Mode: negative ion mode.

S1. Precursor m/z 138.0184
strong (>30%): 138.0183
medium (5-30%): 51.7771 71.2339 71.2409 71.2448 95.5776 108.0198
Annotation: Likely inorganic or metal-containing ion. This scan alone may not settle the call. Estimated probability 0.78. Retention 311 s. Energy setting: 21.5.

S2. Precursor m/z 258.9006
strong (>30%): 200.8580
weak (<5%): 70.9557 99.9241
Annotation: Likely inorganic or metal-containing ion. This scan alone may not settle the call. Estimated probability 0.78. Retention 311 s. Energy setting: 21.5.

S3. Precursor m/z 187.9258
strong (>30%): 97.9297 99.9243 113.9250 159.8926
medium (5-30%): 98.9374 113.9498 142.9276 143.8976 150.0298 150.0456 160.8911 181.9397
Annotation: Likely inorganic or metal-containing ion. Estimated probability 0.80. Retention 309 s. Energy setting: 21.5.

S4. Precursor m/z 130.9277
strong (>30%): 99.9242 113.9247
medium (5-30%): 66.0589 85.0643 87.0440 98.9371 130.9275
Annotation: Likely inorganic or metal-containing ion. Estimated probability 0.80. Retention 305 s. Energy setting: 21.5.

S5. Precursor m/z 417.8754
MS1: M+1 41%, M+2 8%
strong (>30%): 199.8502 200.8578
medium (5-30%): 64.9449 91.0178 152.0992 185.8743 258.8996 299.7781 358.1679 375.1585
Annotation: Likely inorganic or metal-containing ion. Estimated probability 0.80. Retention 304 s. Energy setting: 21.5.

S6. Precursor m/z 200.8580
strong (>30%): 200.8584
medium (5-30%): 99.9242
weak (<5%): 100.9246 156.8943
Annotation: Likely inorganic or metal-containing ion. This scan alone may not settle the call. Estimated probability 0.78. Retention 301 s. Energy setting: 21.5.

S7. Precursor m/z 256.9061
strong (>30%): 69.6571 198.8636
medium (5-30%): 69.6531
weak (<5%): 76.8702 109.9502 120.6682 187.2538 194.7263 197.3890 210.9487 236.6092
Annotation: Likely inorganic or metal-containing ion. This scan alone may not settle the call. Estimated probability 0.78. Retention 305 s. Energy setting: 21.5.

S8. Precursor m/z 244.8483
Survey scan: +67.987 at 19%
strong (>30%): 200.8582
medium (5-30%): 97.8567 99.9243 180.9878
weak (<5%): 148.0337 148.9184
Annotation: Likely inorganic or metal-containing ion. This scan alone may not settle the call. Estimated probability 0.78. Retention 315 s. Energy setting: 21.5.

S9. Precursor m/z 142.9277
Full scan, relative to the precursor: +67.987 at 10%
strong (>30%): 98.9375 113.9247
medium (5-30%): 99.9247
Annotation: Likely inorganic or metal-containing ion. Estimated probability 0.80. Retention 310 s. Energy setting: 21.5.

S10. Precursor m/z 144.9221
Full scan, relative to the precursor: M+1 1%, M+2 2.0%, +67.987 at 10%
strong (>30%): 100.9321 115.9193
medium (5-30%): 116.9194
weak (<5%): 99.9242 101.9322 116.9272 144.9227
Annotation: Likely inorganic or metal-containing ion. Estimated probability 0.80. Retention 307 s. Energy setting: 21.5.

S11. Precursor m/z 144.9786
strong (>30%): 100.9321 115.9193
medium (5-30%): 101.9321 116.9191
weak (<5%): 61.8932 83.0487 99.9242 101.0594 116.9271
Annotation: Likely inorganic or metal-containing ion. Estimated probability 0.80. The spectrum may be mixed. Retention 311 s. Energy setting: 21.5.

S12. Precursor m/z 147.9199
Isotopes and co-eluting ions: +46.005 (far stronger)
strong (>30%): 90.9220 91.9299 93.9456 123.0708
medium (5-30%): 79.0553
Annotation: Likely inorganic or metal-containing ion. Estimated probability 0.65. Retention 310 s. Energy setting: 21.5.

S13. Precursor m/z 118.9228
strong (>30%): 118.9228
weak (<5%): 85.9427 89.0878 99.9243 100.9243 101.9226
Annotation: Likely inorganic or metal-containing ion. Estimated probability 0.65. Retention 312 s. Energy setting: 21.5.

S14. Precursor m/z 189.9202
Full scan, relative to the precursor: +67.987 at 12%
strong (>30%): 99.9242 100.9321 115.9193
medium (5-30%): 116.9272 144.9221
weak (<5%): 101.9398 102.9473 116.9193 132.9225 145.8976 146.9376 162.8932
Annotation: Likely inorganic or metal-containing ion. Estimated probability 0.80. Retention 308 s. Energy setting: 21.5.

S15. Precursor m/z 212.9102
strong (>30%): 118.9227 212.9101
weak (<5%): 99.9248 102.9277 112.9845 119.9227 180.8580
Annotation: Likely inorganic or metal-containing ion. Estimated probability 0.80. Retention 312 s. Energy setting: 21.5.

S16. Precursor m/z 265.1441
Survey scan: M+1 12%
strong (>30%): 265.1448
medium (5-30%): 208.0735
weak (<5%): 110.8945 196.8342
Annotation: Ion formula probably C15H21O4-. Retention 307 s. Energy setting: 21.5.

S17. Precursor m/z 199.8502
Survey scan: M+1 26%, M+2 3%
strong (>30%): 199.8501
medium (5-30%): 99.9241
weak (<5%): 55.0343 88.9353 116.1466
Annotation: Likely inorganic or metal-containing ion. Estimated probability 0.65. Retention 301 s. Energy setting: 21.5.

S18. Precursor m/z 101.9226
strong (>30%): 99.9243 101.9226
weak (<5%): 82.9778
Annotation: Likely inorganic or metal-containing ion. This scan alone may not settle the call. Estimated probability 0.78. The spectrum may be mixed. Retention 304 s. Energy setting: 21.5.

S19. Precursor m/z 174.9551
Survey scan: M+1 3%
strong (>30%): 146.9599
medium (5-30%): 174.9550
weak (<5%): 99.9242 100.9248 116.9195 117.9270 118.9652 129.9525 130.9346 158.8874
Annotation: Likely inorganic or metal-containing ion. Estimated probability 0.80. Retention 313 s. Energy setting: 21.5.

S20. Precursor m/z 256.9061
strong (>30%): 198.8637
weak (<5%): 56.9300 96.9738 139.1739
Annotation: Likely inorganic or metal-containing ion. Estimated probability 0.65. Retention 316 s. Energy setting: 21.5.

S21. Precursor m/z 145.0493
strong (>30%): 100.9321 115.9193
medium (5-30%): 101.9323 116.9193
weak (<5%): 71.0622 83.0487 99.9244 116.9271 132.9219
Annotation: Likely inorganic or metal-containing ion. Estimated probability 0.80. The spectrum may be mixed. Retention 307 s. Energy setting: 21.5.

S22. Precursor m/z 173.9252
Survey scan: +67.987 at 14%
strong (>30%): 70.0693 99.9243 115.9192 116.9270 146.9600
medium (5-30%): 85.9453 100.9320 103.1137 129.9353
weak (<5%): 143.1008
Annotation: Likely inorganic or metal-containing ion. Estimated probability 0.80. Retention 316 s. Energy setting: 21.5.

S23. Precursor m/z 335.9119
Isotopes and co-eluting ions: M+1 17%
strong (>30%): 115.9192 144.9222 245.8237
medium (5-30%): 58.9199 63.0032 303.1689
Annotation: Likely inorganic or metal-containing ion. Estimated probability 0.80. Retention 316 s. Energy setting: 21.5.

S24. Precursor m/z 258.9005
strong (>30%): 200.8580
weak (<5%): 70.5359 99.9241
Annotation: Likely inorganic or metal-containing ion. This scan alone may not settle the call. Estimated probability 0.78. Retention 301 s. Energy setting: 21.5.

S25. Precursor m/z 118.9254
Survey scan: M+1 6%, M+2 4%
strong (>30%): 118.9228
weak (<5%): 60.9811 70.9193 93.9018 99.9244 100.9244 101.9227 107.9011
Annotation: Likely inorganic or metal-containing ion. Estimated probability 0.80. Retention 307 s. Energy setting: 21.5.

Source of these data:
Organism or sample type: Solanum lycopersicum
MS platform: Thermo Q Exactive Plus Orbitrap
Sample metadata: treatment: control (no waterlogging); method: C30 reversed phase, negative mode; extract: isopropanol/chloroform/methanol lipid extraction; material: roots; strain: Moneymaker; chromatography: Reversed phase; Thermo Accucore C30 (150 x 2.1mm,2.6um)
Project: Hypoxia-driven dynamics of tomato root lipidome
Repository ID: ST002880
